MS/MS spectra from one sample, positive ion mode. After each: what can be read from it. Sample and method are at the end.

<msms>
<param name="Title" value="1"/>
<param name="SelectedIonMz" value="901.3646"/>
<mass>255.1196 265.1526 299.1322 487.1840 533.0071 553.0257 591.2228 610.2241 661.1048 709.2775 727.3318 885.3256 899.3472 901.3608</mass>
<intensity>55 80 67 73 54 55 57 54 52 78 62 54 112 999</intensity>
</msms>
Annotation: Ion formula probably C48H54N4NaO12+. This ion alone may not settle the call. Elutes at 229 s.

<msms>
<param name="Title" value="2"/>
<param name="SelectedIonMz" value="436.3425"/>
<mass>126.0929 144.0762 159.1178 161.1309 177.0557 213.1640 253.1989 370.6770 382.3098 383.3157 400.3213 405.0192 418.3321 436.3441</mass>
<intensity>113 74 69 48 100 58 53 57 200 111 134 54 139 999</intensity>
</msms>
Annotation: Mass differences fit H2O to 418.3321, 2 H2O to 400.3213, 3 H2O to 382.3098. Tentative formulas, best first: C26H46NO4+ 0.71. Top candidate: [M+H]+ of C26H45NO4. Elutes at 229 s.

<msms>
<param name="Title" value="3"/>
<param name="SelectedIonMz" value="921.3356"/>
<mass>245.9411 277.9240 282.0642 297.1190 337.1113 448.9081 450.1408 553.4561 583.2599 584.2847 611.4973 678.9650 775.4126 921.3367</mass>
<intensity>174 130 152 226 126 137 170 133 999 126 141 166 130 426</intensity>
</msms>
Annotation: Ion formula probably C42H58NaO21+. A better scan would help confirm this. Elutes at 234 s.

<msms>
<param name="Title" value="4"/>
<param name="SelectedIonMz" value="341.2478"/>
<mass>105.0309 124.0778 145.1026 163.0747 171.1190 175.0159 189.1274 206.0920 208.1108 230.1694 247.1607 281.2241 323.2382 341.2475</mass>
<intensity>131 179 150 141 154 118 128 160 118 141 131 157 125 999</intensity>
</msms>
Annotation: Ion formula probably C23H33O2+. A better scan would help confirm this. Much of the strong signal is not assigned to this ion. Elutes at 252 s.

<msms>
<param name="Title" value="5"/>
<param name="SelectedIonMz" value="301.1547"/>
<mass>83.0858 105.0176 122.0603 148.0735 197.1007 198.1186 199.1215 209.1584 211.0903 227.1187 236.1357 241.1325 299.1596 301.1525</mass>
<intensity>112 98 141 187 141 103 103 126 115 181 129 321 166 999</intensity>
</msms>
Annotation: Mass differences fit C2H4O2 to 241.1325. Ion C17H21N2O3+, likely [M+H]+ of C17H20N2O3; structure open. Elutes at 252 s.

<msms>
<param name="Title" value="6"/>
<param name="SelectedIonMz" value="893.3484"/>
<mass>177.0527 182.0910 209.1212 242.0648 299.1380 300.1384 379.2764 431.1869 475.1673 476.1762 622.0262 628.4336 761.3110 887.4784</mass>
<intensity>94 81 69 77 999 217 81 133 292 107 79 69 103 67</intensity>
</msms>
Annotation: Ion C44H53N4O16+, likely [M+H]+ of C44H52N4O16; structure open. A better scan would help confirm this. Elutes at 257 s.

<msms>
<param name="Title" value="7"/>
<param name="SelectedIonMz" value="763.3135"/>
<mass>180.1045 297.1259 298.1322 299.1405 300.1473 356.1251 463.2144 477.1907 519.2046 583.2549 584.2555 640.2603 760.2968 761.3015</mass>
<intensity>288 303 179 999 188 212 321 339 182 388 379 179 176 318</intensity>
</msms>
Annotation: Ion formula probably C36H52NaO16+. Elutes at 258 s.

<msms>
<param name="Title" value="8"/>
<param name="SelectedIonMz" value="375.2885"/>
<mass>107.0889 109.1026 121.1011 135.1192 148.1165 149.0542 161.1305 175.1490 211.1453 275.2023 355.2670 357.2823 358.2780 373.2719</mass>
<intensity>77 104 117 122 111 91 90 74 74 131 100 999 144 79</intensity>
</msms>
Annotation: The ion is C24H39O3+. Elutes at 262 s.

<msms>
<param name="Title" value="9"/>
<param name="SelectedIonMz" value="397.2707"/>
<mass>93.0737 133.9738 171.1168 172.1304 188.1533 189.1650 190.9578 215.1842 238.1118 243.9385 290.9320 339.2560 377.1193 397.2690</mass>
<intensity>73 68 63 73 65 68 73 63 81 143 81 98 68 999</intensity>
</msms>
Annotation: The ion is C24H38NaO3+. This ion alone may not settle the call. Elutes at 264 s.

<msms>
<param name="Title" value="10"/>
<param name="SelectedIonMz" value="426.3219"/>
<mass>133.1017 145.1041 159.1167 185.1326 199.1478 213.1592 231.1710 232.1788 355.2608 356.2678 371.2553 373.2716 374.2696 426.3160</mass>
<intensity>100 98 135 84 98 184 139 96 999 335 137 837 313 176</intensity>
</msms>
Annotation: The ion is C24H44NO5+. Elutes at 271 s.

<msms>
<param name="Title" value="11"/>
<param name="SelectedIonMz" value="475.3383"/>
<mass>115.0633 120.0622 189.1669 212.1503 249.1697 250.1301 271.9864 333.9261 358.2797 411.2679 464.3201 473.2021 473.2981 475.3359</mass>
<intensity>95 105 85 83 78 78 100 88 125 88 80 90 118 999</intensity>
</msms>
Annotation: Ion formula probably C27H48NaO5+. This ion alone may not settle the call. Elutes at 276 s.

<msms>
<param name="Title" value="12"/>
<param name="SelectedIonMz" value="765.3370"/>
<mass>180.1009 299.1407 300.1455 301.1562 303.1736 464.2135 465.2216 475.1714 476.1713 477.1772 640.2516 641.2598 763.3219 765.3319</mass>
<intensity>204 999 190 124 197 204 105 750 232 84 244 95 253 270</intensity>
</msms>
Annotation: Ion C39H49N4O12+, likely [M+H]+ of C39H48N4O12; structure open. Elutes at 287 s.

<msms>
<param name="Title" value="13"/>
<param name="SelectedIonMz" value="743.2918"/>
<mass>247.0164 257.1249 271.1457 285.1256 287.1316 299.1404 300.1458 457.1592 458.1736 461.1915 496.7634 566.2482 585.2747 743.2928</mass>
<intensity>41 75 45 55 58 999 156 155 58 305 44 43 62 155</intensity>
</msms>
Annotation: Ion formula probably C39H43N4O11+. Elutes at 294 s.

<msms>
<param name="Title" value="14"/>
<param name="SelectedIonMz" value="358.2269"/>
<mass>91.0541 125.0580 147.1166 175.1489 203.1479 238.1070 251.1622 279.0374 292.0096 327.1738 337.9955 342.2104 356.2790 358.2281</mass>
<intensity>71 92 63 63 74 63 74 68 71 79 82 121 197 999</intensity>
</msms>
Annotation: Ion formula probably C24H28N3+. A better scan would help confirm this. Elutes at 298 s.

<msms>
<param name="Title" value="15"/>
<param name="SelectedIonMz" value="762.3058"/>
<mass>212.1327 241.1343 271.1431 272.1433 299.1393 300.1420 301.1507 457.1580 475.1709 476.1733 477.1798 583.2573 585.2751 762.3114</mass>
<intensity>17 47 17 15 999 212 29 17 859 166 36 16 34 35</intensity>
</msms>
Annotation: Ion formula probably C39H45N4O12+. The selected precursor is its M+1 isotope peak. Elutes at 304 s.

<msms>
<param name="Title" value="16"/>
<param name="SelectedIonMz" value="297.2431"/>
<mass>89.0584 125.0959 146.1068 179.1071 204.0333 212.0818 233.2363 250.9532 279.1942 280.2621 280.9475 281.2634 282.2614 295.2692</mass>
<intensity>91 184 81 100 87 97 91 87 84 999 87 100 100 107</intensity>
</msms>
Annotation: Ion formula probably C18H33O3+. A better scan would help confirm this. Much of the strong signal is not assigned to this ion. Elutes at 304 s.

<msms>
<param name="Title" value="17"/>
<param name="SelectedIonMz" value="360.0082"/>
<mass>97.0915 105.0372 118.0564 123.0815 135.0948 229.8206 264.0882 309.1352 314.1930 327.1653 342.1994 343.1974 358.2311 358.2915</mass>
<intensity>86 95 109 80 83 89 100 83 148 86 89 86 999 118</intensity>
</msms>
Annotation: Ion formula probably C13H11N3NaO4S2+. Much of the strong signal is not assigned to this ion. Elutes at 305 s.

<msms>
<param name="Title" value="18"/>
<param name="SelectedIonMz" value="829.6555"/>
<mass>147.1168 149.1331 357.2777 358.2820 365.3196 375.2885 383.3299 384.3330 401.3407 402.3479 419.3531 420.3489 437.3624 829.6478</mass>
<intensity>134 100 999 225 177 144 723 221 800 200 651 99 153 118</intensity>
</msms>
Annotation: By mass alone: 147.1168 C11H15+. Elutes at 311 s.

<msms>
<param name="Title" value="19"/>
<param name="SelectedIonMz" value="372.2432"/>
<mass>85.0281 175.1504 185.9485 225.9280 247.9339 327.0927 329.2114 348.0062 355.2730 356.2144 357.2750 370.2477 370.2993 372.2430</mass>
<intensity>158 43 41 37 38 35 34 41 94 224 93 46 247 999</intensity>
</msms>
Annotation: The ion is C25H30N3+. A better scan would help confirm this. Elutes at 316 s.

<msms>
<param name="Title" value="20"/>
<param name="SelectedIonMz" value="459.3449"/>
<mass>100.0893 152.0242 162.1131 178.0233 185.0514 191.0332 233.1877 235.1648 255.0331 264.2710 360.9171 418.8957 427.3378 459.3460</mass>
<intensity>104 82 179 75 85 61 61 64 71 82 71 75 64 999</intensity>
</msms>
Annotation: Ion formula probably C29H47O4+. A better scan would help confirm this. Elutes at 316 s.

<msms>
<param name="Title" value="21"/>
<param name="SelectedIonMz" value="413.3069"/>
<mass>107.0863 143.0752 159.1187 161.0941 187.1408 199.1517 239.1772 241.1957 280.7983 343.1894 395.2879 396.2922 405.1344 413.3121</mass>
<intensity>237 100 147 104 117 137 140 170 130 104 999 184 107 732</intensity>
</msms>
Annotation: Unassigned. Elutes at 320 s.

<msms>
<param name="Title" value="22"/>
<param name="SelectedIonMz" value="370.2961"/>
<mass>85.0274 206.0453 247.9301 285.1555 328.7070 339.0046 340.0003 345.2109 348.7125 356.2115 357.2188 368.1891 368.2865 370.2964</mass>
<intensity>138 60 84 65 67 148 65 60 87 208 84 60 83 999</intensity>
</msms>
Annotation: Ion formula probably C21H40NO4+. A better scan would help confirm this. Elutes at 322 s.

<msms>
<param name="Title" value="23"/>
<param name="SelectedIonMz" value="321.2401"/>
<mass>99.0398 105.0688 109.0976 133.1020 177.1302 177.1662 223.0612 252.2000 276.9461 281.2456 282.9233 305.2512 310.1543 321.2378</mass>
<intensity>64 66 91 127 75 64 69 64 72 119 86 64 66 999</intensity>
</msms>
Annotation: Ion formula probably C18H34NaO3+. A better scan would help confirm this. Elutes at 359 s.

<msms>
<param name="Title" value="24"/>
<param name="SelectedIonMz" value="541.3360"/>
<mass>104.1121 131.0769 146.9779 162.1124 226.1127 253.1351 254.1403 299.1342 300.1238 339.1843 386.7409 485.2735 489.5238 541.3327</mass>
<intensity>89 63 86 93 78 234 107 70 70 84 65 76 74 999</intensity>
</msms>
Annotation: Mass differences fit C4H8 to 485.2735. By mass alone: 162.1124 C7H16NO3+. Elutes at 376 s.

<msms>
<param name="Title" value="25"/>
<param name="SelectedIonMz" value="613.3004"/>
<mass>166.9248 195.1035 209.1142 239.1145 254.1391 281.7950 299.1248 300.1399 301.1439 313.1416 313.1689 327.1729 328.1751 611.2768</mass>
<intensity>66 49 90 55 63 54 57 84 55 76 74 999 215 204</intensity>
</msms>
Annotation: Ion formula probably C35H41N4O6+. A better scan would help confirm this. Elutes at 386 s.
Chance of each structure for C35H40N4O6 [M+H]+: C=CC1=C(C)C(=C(C)c2[nH]c(C(C)c3[nH]c(C=C4NC(=O)C(C)=C4C=C)c(C)c3CCC(=O)O)c(CCC(=O)O)c2C)NC1=O (0.10); C=CC1=C(C)C(=Cc2[nH]c(Cc3[nH]c(C=C4NC(=O)C(C)=C4C=C)c(C)c3CCC(=O)OC)c(CCC(=O)OC)c2C)NC1=O (0.05); something else (0.85)

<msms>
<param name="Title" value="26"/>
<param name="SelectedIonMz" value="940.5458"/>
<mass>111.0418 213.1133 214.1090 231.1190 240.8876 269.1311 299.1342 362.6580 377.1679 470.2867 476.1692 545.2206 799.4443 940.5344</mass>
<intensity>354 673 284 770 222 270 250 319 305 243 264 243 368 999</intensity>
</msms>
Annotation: Ion formula probably C45H82NO19+. A better scan would help confirm this. Elutes at 391 s.

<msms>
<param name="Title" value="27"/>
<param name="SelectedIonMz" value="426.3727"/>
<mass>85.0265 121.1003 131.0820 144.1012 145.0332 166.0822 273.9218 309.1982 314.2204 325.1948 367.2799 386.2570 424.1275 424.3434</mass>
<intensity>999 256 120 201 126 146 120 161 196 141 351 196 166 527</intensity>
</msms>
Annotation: By mass alone: 144.1012 C7H14NO2+, 121.1003 C9H13+. Elutes at 394 s.

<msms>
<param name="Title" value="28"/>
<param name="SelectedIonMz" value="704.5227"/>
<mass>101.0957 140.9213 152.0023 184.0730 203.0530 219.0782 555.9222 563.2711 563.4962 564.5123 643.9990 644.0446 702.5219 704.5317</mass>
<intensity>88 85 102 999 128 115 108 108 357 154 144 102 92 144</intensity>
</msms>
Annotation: Ion formula probably C38H75NO8P+. Elutes at 415 s.

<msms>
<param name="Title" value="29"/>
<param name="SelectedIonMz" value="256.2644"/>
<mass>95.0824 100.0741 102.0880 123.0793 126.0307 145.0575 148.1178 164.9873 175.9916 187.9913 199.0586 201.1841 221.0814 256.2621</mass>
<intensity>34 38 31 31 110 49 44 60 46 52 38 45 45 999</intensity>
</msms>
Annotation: Ion formula probably C16H34NO+. A better scan would help confirm this. Elutes at 415 s.

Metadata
Organism or sample type: Homo sapiens
Mass spectrometer: impact
Preparation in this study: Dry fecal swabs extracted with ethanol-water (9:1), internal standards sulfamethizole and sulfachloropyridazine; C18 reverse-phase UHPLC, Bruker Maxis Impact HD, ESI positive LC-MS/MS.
Run details: method: C18 reverse phase, ESI positive, Maxis Impact HD; clinical group: healthy; material: feces; time: day 18; extract: ethanol-water (9:1)
Data set: Malawi Legume Study
